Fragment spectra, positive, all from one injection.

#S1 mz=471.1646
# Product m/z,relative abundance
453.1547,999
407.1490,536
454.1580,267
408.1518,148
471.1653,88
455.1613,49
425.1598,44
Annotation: Likely formula C25H26O9 ([M+H]+, ion C25H27O9+). It comes off at 4.5 min.
Peaks:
- 471.1653 precursor
- 453.1547 C25H25O8+ (H2O lost)
- 425.1598 C24H25O7+ (CH2O2 lost)
- 407.1490 C24H23O6+ (CH2O2 + H2O lost)

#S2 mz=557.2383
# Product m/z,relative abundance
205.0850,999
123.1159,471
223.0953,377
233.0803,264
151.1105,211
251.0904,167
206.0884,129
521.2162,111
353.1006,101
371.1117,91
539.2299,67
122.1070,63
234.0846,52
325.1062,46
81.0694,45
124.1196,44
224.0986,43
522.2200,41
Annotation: Tentative composition C30H37O10+. It comes off at 4.5 min.
Peaks:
- 521.2162 C30H33O8+ (2 H2O lost)
- 371.1117 C20H19O7+ (C10H18O3 lost)
- 353.1006 C20H17O6+
- 325.1062 C19H17O5+
- 251.0904 C13H15O5+
- 233.0803 C13H13O4+
- 223.0953 C12H15O4+
- 205.0850 C12H13O3+
- 151.1105 C10H15O+
- 123.1159 C9H15+
- 81.0694 C6H9+

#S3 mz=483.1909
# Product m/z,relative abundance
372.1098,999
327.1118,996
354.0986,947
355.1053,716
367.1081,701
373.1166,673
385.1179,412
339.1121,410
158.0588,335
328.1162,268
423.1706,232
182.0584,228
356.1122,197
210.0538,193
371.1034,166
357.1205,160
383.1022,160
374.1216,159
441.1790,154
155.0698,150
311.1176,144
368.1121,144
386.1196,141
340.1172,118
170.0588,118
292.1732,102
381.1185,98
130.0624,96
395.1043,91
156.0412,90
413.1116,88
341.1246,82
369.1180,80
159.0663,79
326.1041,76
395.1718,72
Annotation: Tentative composition C29H27N2O5+. This ion alone may not settle the call. It comes off at 4.5 min.
Peaks:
- 441.1790 C27H25N2O4+ (C2H2O lost)
- 423.1706 C27H23N2O3+ (C2H4O2 lost)
- 413.1116 C24H17N2O5+ (C5H10 lost)
- 395.1718 C26H23N2O2+ (C3H4O3 lost)
- 373.1166 C22H17N2O4+ (C7H10O lost)
- 372.1098 C22H16N2O4+•
- 357.1205 C22H17N2O3+ (C7H10O2 lost)
- 356.1122 C22H16N2O3+•
- 355.1053 C22H15N2O3+ (C7H12O2 lost)
- 354.0986 C22H14N2O3+•
- 339.1121 C22H15N2O2+ (C7H12O3 lost)
- 327.1118 C21H15N2O2+ (C8H12O3 lost)
- 311.1176 C21H15N2O+ (C8H12O4 lost)
- 210.0538 C13H8NO2+
- 182.0584 C12H8NO+
- 170.0588 C11H8NO+
- 158.0588 C10H8NO+
- 155.0698 C8H11O3+

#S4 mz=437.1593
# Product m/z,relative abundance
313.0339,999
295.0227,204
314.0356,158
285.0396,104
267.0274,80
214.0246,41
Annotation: Tentative composition C25H25O7+. It comes off at 4.5 min.
Peaks:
- 313.0339 C16H9O7+ (C9H16 lost)
- 285.0396 C15H9O6+ (C10H16O lost)
Possible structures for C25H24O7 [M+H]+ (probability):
- Ugonin m, CC1=CCCC(C)(C)C1Cc1c(O)c(=O)cc2oc3c(O)c4c(O)cc(O)cc4oc3c12 (9%)
- CC1(C)CCCC2(C)Oc3c(c4c(cc3=O)oc3c(O)c5c(O)cc(O)cc5oc34)CC12 (8%)
- other (83%)

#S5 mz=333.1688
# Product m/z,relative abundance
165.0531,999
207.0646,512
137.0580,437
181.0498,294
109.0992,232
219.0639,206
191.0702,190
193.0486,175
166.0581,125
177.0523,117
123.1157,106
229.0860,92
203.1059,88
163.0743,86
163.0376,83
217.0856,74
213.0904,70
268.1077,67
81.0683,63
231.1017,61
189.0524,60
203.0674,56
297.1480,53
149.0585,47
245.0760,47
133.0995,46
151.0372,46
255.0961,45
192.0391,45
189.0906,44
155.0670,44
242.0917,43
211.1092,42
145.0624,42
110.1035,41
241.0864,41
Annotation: Likely formula C19H24O5 ([M+H]+, ion C19H25O5+). It comes off at 4.5 min.
Peaks:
- 297.1480 C19H21O3+ (2 H2O lost)
- 231.1017 C14H15O3+ (C5H10O2 lost)
- 229.0860 C14H13O3+ (C5H12O2 lost)
- 219.0639 C12H11O4+ (C7H14O lost)
- 217.0856 C13H13O3+ (C6H12O2 lost)
- 213.0904 C14H13O2+ (C5H12O3 lost)
- 211.1092 C15H15O+ (C4H10O4 lost)
- 207.0646 C11H11O4+ (C8H14O lost)
- 203.1059 C13H15O2+ (C6H10O3 lost)
- 193.0486 C10H9O4+ (C9H16O lost)
- 191.0702 C11H11O3+ (C8H14O2 lost)
- 189.0906 C12H13O2+ (C7H12O3 lost)
- 189.0524 C11H9O3+ (C8H16O2 lost)
- 181.0498 C9H9O4+ (C10H16O lost)
- 165.0531 C9H9O3+ (C10H16O2 lost)
- 163.0743 C10H11O2+ (C9H14O3 lost)
- 163.0376 C9H7O3+ (C10H18O2 lost)
- 151.0372 C8H7O3+ (C11H18O2 lost)
- 149.0585 C9H9O2+ (C10H16O3 lost)
- 137.0580 C8H9O2+ (C11H16O3 lost)
- 133.0995 C10H13+
- 123.1157 C9H15+
- 81.0683 C6H9+
Possible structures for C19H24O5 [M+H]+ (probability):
- Greensporone C, COc1cc(O)cc2c1C(=O)OC(C)CCCCCC=CC(=O)C2 (16%)
- COc1cc(O)c2c(c1)CC(=O)C=CCCCCCC(C)OC2=O (in silico) (11%)
- other (73%)

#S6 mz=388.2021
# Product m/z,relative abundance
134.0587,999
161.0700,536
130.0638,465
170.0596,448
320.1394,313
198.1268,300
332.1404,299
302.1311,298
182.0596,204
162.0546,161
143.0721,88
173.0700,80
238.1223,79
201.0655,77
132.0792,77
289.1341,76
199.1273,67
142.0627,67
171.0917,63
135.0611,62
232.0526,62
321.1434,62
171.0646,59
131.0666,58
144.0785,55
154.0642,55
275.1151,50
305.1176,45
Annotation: Ranked ion formulas (unconfirmed): C24H26N3O2+, score 0.46. Neutral losses: C4H8 to 332.1404, C5H8 to 320.1394. It comes off at 4.6 min.

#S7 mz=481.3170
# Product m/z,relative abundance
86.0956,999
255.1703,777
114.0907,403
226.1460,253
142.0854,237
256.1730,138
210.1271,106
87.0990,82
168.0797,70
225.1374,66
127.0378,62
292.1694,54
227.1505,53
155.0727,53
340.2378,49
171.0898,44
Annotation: [M+H]+ of C28H40N4O3; a weak lead is Terpeptin, CC(=O)NC(C(=O)N(C)C(C(=O)NC=Cc1c(CC=C(C)C)[nH]c2ccccc12)C(C)C)C(C)C or something close to it. It comes off at 4.6 min.
Peaks:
- 340.2378 C21H30N3O+ (C7H11NO2 lost)
- 292.1694 C20H22NO+ (C8H19N3O2 lost)
- 255.1703 C13H23N2O3+
- 226.1460 C15H18N2+•
- 225.1374 C15H17N2+
- 210.1271 C15H16N+
- 171.0898 C11H11N2+
- 168.0797 C12H10N+
- 142.0854 C7H12NO2+
- 127.0378 C6H7O3+
- 114.0907 C6H12NO+
- 86.0956 C5H12N+
Possible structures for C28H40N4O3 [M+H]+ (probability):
- Terpeptin, CC(=O)NC(C(=O)N(C)C(C(=O)NC=Cc1c(CC=C(C)C)[nH]c2ccccc12)C(C)C)C(C)C (60%)
- other (40%)

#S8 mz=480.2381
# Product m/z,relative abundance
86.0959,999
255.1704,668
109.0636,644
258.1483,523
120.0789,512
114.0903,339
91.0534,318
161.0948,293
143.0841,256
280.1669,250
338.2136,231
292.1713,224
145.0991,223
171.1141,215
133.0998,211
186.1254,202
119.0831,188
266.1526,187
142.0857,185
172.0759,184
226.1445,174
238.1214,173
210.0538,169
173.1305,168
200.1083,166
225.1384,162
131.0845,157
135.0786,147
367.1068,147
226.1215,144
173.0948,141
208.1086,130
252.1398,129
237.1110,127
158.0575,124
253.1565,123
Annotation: Tentative composition C28H34NO6+. It comes off at 4.8 min.
Peaks:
- 280.1669 C19H22NO+
- 266.1526 C18H20NO+
- 258.1483 C16H20NO2+
- 253.1565 C18H21O+
- 238.1214 C16H16NO+
- 237.1110 C13H17O4+
- 226.1445 C12H20NO3+
- 226.1215 C15H16NO+
- 210.0538 C13H8NO2+
- 208.1086 C12H16O3+•
- 173.1305 C13H17+
- 173.0948 C12H13O+
- 172.0759 C11H10NO+
- 161.0948 C11H13O+
- 143.0841 C11H11+
- 142.0857 C7H12NO2+
- 135.0786 C9H11O+
- 133.0998 C10H13+
- 131.0845 C10H11+
- 114.0903 C6H12NO+
- 109.0636 C7H9O+
- 91.0534 C7H7+
- 86.0959 C5H12N+

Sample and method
Source: Aspergillus terreus
Acquired on: impact HD
Preparation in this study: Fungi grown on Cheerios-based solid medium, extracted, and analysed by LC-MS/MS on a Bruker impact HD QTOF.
This injection: medium: Cheerios-based medium; material: fungal culture extract
Title: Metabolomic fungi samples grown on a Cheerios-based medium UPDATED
